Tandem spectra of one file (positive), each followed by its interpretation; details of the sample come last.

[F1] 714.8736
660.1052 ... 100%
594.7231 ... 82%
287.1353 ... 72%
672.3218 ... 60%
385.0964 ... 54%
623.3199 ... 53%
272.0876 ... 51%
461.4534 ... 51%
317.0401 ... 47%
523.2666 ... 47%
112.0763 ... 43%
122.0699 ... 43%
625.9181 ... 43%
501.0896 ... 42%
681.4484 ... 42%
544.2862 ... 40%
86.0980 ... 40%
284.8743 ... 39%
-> No confident formula. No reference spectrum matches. The spectrum may be mixed. Elutes at 353 s. CE 15.

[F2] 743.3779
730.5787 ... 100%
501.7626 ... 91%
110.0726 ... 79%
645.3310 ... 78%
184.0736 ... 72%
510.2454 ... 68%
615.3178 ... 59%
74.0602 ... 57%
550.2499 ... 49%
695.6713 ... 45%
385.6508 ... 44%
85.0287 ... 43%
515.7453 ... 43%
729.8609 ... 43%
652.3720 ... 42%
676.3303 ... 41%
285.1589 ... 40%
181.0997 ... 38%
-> No confident formula. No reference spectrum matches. The spectrum may be mixed. Elutes at 360 s. CE 15.

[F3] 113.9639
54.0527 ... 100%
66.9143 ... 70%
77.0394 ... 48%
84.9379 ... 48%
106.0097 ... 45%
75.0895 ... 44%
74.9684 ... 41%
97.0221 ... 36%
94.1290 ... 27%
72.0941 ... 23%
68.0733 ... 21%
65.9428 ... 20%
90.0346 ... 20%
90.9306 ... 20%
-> No confident formula. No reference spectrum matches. Elutes at 363 s. CE 15.

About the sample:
Mass spectrometer: Waters SYNAPT G2-S
